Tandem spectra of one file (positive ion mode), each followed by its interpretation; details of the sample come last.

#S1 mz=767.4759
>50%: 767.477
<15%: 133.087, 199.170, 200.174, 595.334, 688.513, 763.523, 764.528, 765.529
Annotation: Ion formula probably C36H72NaO15+. A better scan would help confirm this. Retention 338 s.

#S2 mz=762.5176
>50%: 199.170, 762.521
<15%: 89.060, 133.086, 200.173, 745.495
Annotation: [M+NH4]+ of C36H72O15, probably CCCCCCCCCC(=O)OCCOCCOCCOCCOCCOCCOCCOCCOCCOCCOCCOCCOCCO. Likely class: Fatty Acyls. (p = 0.73). Retention 338 s.
Ranked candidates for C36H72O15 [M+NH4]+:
- 73% CCCCCCCCCC(=O)OCCOCCOCCOCCOCCOCCOCCOCCOCCOCCOCCOCCOCCO
- 27% other
Peak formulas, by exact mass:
- m/z 89.060 C4H9O2+ (*CCOCCO)
- m/z 133.086 C6H13O3+ (*CCOCCOCCO)
- m/z 199.170 C12H23O2+ (*CCOC(=O)CCCCCCCCC)
- m/z 745.495 C36H73O15+ loss of NH3
- m/z 762.521 precursor

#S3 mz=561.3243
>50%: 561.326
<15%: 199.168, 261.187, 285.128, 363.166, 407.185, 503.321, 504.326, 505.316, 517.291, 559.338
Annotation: [M+Na]+ of C26H50O11; best candidate, uncertain: CCCCCCCCCC(=O)OCCOCCOCCOCCOCCOCCOCCOCC(=O)O. (p = 0.60). Retention 339 s.
Ranked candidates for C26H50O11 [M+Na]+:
- 60% CCCCCCCCCC(=O)OCCOCCOCCOCCOCCOCCOCCOCC(=O)O
- 40% other
Peak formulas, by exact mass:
- m/z 199.168 C12H23O2+
- m/z 363.166 C16H27O9+
- m/z 561.326 precursor

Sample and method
Species: Homo sapiens
Instrument: maXis impact HD
Extract: 90% ethanol-water
Material: stool (fecal swab)
Method: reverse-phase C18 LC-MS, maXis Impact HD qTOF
Data set: American Gut Phase 1 - Metabolomics
